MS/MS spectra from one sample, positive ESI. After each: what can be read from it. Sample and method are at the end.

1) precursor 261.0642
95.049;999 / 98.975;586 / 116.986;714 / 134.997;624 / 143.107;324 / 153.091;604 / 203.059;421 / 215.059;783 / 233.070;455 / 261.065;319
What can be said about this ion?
Reads as calcium adduct ion (CaC9H17O6+). (p = 0.55). It comes off at 1.3 min.

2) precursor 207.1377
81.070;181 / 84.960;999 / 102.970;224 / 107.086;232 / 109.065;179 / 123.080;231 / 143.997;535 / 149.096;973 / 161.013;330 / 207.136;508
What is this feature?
Fragments with one fitting formula: 149.096 C10H13O+, 107.086 C8H11+, 81.070 C6H9+. It comes off at 1.4 min.

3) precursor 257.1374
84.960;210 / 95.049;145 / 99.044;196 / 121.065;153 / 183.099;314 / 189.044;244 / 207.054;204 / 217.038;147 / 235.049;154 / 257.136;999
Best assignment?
Fragments with one fitting formula: 121.065 C8H9O+. It comes off at 1.5 min.

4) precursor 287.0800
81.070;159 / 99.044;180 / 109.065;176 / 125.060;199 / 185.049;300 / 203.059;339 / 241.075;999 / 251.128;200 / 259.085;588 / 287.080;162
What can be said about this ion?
Reads as metal adduct ion. (p = 0.51). It comes off at 1.4 min.

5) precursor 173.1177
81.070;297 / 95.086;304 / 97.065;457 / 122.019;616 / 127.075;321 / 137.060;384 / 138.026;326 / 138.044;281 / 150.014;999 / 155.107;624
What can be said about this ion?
Likely formula C9H16O3 ([M+H]+, ion C9H17O3+). (p = 0.85). It comes off at 1.5 min.
Peak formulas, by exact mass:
  m/z 155.107 C9H15O2+ (loss of H2O)
  m/z 127.075 C7H11O2+ (loss of C2H6O)
  m/z 97.065 C6H9O+ (loss of C3H8O2)
  m/z 95.086 C7H11+ (loss of C2H6O3)
  m/z 81.070 C6H9+ (loss of C3H8O3)

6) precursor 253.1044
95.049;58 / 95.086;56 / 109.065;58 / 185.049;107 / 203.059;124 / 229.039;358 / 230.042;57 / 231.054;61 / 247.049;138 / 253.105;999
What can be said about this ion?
Likely formula C11H18O5 ([M+Na]+, ion C11H18NaO5+). It comes off at 1.4 min.

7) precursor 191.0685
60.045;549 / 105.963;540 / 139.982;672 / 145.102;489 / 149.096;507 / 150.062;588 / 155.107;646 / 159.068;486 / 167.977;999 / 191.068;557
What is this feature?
Tentative composition C9H12NaO3+. This scan alone may not settle the call. Some main peaks are unassigned, so the spectrum may be mixed. It comes off at 1.5 min.

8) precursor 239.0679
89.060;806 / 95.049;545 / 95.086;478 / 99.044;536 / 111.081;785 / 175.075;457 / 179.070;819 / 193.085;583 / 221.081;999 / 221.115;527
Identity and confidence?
Fragments with one fitting formula: 111.081 C7H11O+, 99.044 C5H7O2+, 95.086 C7H11+, 95.049 C6H7O+, 89.060 C4H9O2+. Possible markers: 89.060 (polyethylene glycol unit). It comes off at 1.4 min.

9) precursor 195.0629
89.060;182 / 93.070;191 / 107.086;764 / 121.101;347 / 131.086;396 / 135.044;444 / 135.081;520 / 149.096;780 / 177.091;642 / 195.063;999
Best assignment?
Tentative composition C8H12NaO4+. It comes off at 1.3 min.

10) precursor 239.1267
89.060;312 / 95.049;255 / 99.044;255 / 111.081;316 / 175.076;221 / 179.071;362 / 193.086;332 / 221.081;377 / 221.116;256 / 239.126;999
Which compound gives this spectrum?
Mass differences fit H2O to 221.116, C2H6O to 193.086. Fragments with one fitting formula: 99.044 C5H7O2+, 89.060 C4H9O2+. Possible markers: 89.060 (polyethylene glycol unit). It comes off at 1.4 min.

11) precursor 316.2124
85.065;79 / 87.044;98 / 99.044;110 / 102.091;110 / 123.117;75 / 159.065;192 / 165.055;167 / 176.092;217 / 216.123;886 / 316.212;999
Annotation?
Tentatively COC(=O)CCC(=O)OCCN1C(C)(C)CC(O)CC1(C)C (C16H29NO5, [M+H]+). (p = 0.62). It comes off at 1.4 min.
Peak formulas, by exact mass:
  m/z 316.212 C16H30NO5+ (precursor)
  m/z 216.123 C10H18NO4+
  m/z 176.092 C7H14NO4+
  m/z 165.055 C9H9O3+
  m/z 159.065 C7H11O4+
  m/z 123.117 C9H15+
  m/z 102.091 C5H12NO+
  m/z 99.044 C5H7O2+
  m/z 87.044 C4H7O2+
  m/z 85.065 C5H9O+
Candidates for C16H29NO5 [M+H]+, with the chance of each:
  COC(=O)CCC(=O)OCCN1C(C)(C)CC(O)CC1(C)C (0.62)
  C=C(CC(=O)OC)OOCCN1C(C)(C)CC(O)CC1(C)C (0.06)
  COC(=O)CCC(=O)OCCN1C(C)(C)CCC(O)C1(C)C (0.03)
  something else (0.29)

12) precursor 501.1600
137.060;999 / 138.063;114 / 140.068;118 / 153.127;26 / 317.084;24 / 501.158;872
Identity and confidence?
[M+Na]+ of C20H30O13; a weak lead is Kelampayoside A, COc1cc(OC2OC(COC3OCC(O)(CO)C3O)C(O)C(O)C2O)cc(OC)c1OC or something close to it. (p = 0.65). It comes off at 1.5 min.
Peak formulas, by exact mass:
  m/z 501.158 C20H30NaO13+ (precursor)
  m/z 137.060 C8H9O2+
Candidates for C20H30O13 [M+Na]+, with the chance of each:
  Kelampayoside A, COc1cc(OC2OC(COC3OCC(O)(CO)C3O)C(O)C(O)C2O)cc(OC)c1OC (0.14)
  COc1cc(OC2OC(COC3OCC(O)C(O)C3O)C(O)C(O)C2O)cc(OC)c1OC (0.04)
  something else (0.82)

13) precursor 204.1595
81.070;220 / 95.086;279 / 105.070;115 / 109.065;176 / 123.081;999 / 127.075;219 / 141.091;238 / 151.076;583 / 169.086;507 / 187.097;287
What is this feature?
Likely formula C10H18O3 ([M+NH4]+, ion C10H22NO3+). (p = 0.77). It comes off at 1.4 min.
Peak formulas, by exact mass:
  m/z 141.091 C8H13O2+ (loss of C2H9NO)
  m/z 127.075 C7H11O2+ (loss of C3H11NO)
  m/z 109.065 C7H9O+ (loss of C3H13NO2)
  m/z 105.070 C8H9+ (loss of C2H13NO3)
  m/z 95.086 C7H11+
  m/z 81.070 C6H9+

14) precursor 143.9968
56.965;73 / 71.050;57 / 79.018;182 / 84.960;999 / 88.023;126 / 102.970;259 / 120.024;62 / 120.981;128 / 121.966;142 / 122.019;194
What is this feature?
Reads as inorganic or metal-containing ion. This scan alone may not settle the call. (p = 0.78). It comes off at 1.5 min.

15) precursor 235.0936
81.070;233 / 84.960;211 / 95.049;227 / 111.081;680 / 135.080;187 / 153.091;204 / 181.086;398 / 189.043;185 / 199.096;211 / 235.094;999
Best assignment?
Tentative composition C11H16NaO4+. (p = 0.56). It comes off at 1.3 min.
Peak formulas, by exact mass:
  m/z 235.094 C11H16NaO4+ (precursor)
  m/z 199.096 C10H15O4+ (loss of CHNa)
  m/z 181.086 C10H13O3+ (loss of CH3NaO)
  m/z 153.091 C9H13O2+ (loss of C2H3NaO2)
  m/z 111.081 C7H11O+
  m/z 95.049 C6H7O+
  m/z 81.070 C6H9+

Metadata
Sample origin: Homo sapiens
Instrument: Q Exactive
Run details: method: C18 positive ESI, Q Exactive; clinical group: healthy; material: oral cavity; extract: ethanol-water (9:1)
Dataset: Amerindians UrbanizationGradient
